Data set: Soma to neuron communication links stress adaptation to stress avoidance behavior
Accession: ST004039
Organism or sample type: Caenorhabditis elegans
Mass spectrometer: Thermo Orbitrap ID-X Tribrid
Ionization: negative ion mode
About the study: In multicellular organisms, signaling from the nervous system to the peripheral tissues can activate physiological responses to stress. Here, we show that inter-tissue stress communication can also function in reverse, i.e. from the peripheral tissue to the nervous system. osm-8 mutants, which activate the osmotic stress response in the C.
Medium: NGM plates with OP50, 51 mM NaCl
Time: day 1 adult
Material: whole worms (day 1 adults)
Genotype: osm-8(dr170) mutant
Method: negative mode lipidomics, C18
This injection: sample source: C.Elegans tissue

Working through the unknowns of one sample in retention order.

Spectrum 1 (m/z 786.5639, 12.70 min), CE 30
281.2486 100 C18H33O2-
786.5674 22 C43H81NO9P- precursor
281.2854 7 C19H37O-
282.2515 6
522.3275 6
101.0407 4
Interpretation: Best ion formula, uncertain: C43H81NO9P-.
Chance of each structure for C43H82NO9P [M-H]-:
CCCCCCCCC=CCCCCCCCC(=O)OCC(COP(=O)(O)OCCNC(=O)CCCCCCCCCCCCCCCCC)OC(C)=O (0.06)
CCCCCCCCC=CCCCCCCCC(=O)OCC(COP(=O)(O)OCCNC(=O)CCCCC)OC(=O)CCCCCCCCCCCCC (0.05)
CCCCCCCCC=CCCCCCCCC(=O)OC(COC(C)=O)COP(=O)(O)OCCNC(=O)CCCCCCCCCCCCCCCCC (0.05)
CCCCCCCCC=CCCCCCCCC(=O)OCC(COP(=O)(O)OCCNC(=O)CCCCCCC)OC(=O)CCCCCCCCCCC (0.04)
other (0.80)

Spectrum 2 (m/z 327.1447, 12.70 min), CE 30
59.0138 100 C2H3O2-
327.1420 50 C16H23O7- precursor
120.9815 40
113.0607 39 C6H9O2-
Interpretation: Best ion formula, uncertain: C16H23O7-. The spectrum may be mixed.

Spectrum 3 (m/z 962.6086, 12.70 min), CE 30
141.0168 100 C4H6NaO4-
303.2363 7
599.4283 5
227.7728 4
Interpretation: Best ion formula, uncertain: C51H90NNaO12P-. This ion alone may not settle the call.
